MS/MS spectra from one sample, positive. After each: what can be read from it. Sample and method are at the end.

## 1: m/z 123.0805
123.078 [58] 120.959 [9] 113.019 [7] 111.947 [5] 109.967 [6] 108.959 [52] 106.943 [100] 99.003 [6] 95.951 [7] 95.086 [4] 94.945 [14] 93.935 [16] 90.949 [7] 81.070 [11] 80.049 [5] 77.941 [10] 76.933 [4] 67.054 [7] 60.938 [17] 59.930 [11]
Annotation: C8H11O+; most likely C8H10O as [M+H]+. No structure assigned. Eluted at 772 s.

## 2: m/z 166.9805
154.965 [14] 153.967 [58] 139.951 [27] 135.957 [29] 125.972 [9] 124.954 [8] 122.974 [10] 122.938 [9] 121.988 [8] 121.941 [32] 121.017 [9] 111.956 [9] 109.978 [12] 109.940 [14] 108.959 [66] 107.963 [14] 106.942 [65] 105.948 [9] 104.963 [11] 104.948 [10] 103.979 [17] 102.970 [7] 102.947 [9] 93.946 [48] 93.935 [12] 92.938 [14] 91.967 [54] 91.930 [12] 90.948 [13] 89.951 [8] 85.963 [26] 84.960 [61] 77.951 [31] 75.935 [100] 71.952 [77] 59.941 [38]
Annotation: Reads as inorganic or metal-containing ion. Eluted at 772 s.

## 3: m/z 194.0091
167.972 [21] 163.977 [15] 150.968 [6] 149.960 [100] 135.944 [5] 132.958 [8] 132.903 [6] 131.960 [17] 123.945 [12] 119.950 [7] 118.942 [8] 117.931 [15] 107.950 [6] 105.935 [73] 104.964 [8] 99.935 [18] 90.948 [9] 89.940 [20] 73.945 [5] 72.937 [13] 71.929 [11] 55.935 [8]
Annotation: Reads as inorganic or metal-containing ion. Eluted at 772 s.

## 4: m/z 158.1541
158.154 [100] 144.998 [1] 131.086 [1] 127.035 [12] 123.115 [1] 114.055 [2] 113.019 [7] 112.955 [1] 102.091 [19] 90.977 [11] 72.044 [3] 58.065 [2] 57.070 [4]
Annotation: Best ion formula, uncertain: C9H20NO+. Eluted at 772 s.

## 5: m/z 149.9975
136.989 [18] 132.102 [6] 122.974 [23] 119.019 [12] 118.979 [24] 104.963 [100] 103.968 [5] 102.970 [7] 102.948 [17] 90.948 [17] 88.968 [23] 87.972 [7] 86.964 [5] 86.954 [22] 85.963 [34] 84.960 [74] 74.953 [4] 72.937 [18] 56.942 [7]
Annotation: Reads as inorganic or metal-containing ion. Eluted at 772 s.

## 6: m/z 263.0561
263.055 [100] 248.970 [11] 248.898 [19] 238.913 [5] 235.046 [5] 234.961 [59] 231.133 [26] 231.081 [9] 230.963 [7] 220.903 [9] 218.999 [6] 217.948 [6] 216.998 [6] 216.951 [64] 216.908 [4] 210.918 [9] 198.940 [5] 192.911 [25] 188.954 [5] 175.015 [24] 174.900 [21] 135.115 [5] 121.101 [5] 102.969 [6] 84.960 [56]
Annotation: Reads as inorganic or metal-containing ion. Eluted at 773 s.

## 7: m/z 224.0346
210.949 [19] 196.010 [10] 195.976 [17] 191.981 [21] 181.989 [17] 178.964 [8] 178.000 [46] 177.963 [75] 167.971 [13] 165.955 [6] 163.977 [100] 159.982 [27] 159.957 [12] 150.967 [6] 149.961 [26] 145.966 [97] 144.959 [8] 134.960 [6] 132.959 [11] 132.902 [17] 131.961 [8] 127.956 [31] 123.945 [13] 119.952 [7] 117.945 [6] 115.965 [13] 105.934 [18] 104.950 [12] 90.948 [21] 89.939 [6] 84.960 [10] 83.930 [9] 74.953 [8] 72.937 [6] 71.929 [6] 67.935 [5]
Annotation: Reads as inorganic or metal-containing ion. Eluted at 773 s.

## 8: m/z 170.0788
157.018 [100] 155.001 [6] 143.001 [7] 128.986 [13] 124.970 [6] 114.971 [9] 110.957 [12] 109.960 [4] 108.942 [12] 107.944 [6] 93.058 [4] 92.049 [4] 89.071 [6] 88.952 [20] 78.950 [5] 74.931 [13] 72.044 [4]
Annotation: Best ion formula, uncertain: C6H13NNaO3+. Another ion of the same compound would help confirm this. Some main peaks are unassigned, so the spectrum may be mixed. Eluted at 773 s.

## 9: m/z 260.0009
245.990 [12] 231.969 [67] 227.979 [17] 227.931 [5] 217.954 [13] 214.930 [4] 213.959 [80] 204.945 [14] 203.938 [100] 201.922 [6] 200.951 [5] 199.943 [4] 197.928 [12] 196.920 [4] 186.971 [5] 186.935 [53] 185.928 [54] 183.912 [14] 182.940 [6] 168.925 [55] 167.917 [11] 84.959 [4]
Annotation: Reads as inorganic or metal-containing ion. Eluted at 773 s.

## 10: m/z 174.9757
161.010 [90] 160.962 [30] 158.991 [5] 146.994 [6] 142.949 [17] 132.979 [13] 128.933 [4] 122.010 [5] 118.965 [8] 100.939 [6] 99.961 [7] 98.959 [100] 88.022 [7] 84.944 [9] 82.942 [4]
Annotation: Reads as inorganic or metal-containing ion. Eluted at 774 s.

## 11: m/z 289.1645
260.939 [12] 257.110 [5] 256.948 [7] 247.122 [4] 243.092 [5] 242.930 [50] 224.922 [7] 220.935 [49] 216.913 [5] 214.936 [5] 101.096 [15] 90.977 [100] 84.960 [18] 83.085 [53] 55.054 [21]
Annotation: Composition C14H25O6+; not identified further. This scan alone may not settle the call. Some main peaks are unassigned, so the spectrum may be mixed. Eluted at 774 s.

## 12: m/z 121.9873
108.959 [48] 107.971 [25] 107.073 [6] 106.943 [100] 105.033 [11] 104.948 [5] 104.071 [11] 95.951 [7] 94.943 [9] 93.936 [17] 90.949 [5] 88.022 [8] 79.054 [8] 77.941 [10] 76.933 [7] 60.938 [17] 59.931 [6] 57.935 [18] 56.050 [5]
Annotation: Reads as inorganic or metal-containing ion. Eluted at 774 s.

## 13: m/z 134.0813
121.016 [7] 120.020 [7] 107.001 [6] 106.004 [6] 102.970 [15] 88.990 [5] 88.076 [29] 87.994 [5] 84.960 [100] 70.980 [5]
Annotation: Best ion formula, uncertain: C5H12NO3+. Another ion of the same compound would help confirm this. Some main peaks are unassigned, so the spectrum may be mixed. Eluted at 774 s.

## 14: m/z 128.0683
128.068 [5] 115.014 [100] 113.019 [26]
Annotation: Composition C4H11NNaO2+; not identified further. Another ion of the same compound would help confirm this. Some main peaks are unassigned, so the spectrum may be mixed. Eluted at 774 s.

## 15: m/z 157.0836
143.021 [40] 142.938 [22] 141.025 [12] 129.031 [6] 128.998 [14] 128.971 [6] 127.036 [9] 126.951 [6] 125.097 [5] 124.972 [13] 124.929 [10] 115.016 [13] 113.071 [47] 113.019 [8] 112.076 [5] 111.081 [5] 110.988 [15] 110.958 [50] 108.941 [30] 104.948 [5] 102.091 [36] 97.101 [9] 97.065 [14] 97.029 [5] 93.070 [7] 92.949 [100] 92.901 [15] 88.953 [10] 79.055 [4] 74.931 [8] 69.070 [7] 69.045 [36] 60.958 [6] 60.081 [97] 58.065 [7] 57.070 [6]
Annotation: Best ion formula, uncertain: C6H14NaO3+. This spectrum alone may not be enough to confirm it. Eluted at 774 s.

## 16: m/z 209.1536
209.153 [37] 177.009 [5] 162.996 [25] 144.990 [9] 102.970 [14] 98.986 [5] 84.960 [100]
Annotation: Best ion formula, uncertain: C13H21O2+. This spectrum alone may not be enough to confirm it. Some main peaks are unassigned, so the spectrum may be mixed. Eluted at 774 s.

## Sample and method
Source: Mus musculus
Instrument: Q Exactive HF
Material: pancreatic islets
Project: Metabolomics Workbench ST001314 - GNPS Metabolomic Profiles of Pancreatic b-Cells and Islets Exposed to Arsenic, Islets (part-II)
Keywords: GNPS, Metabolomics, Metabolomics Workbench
